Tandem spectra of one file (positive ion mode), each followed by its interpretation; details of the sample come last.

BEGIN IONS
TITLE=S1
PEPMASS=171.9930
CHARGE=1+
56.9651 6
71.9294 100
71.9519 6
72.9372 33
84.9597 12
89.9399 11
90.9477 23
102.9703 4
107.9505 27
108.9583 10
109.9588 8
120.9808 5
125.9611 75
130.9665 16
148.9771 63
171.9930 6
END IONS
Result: Likely inorganic or metal-containing ion. Estimated probability 0.80. RT 2344 s.

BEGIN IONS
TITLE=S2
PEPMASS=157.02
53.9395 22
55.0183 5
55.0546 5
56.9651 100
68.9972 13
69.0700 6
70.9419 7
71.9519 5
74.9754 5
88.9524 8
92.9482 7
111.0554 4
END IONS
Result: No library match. No confident formula. RT 2345 s.

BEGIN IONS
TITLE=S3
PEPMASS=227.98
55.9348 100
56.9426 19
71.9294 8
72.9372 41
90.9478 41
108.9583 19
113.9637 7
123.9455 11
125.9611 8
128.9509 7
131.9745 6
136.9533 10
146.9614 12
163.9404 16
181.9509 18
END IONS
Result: Likely inorganic or metal-containing ion. Estimated probability 0.80. RT 2349 s.

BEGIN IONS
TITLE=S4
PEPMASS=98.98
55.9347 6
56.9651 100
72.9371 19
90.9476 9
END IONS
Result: Likely inorganic or metal-containing ion. Estimated probability 0.65. RT 2353 s.

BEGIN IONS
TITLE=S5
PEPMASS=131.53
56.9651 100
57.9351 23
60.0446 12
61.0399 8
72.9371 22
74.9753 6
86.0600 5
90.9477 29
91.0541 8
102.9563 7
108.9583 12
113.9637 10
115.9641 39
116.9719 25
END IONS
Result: Likely inorganic or metal-containing ion. Estimated probability 0.80. RT 2353 s.

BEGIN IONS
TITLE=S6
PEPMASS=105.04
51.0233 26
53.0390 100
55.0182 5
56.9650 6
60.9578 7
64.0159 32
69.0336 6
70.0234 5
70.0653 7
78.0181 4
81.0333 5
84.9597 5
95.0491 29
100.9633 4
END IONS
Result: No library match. No confident formula. RT 2359 s.

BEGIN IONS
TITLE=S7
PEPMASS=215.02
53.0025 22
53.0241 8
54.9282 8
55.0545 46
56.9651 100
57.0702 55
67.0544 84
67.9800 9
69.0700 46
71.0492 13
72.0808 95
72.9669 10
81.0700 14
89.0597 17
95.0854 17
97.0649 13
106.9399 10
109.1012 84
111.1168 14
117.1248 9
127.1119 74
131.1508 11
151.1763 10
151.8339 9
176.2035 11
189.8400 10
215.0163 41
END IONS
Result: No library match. No confident formula. Low-mass fragments fit 89.0597 C4H9O2+, 71.0492 C4H7O+, 67.0544 C5H7+, 55.0545 C4H7+. Commonly read as 89.0597 (polyethylene glycol unit), though other structures fit. RT 2360 s.

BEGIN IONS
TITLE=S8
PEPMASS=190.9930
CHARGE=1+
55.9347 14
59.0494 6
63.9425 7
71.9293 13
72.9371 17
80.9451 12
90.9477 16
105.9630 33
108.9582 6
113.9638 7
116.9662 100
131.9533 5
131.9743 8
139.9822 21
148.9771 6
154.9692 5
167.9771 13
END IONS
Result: Likely inorganic or metal-containing ion. Estimated probability 0.80. RT 2364 s.

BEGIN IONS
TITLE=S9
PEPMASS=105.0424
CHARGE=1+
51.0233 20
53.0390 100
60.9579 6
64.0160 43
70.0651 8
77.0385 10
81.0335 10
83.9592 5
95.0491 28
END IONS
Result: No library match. No confident formula. Low-mass fragments fit 53.0390 C4H5+, 51.0233 C4H3+. RT 2370 s.

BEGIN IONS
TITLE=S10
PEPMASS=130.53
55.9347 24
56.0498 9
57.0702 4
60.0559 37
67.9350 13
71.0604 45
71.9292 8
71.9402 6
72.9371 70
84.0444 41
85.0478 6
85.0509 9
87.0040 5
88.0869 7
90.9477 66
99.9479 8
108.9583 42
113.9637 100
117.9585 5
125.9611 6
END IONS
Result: Likely inorganic or metal-containing ion. Estimated probability 0.80. RT 2375 s.

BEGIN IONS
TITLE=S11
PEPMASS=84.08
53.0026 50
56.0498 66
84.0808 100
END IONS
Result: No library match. No confident formula. Low-mass fragments fit 56.0498 C3H6N+. RT 2389 s.

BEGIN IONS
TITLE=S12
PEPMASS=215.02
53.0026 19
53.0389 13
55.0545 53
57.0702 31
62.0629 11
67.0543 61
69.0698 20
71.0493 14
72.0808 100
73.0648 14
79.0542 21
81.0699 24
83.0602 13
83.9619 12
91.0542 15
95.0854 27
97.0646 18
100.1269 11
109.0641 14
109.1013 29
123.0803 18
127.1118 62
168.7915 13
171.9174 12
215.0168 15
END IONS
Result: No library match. No confident formula. Low-mass fragments fit 83.0602 C4H7N2+, 79.0542 C6H7+, 71.0493 C4H7O+, 67.0543 C5H7+, 55.0545 C4H7+, 53.0389 C4H5+. RT 2395 s.

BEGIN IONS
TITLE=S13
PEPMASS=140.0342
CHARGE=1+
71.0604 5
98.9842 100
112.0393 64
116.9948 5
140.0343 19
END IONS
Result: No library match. No confident formula. Low-mass fragments fit 112.0393 C5H6NO2+. RT 2396 s.

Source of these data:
Instrument: Q Exactive
Method: MS/MS fragmentation, positive mode
Material: metabolite standard mixture 2 (amino acids, organic acids, sugars, lactones, carnitine, choline)
Run type: standard
Dataset: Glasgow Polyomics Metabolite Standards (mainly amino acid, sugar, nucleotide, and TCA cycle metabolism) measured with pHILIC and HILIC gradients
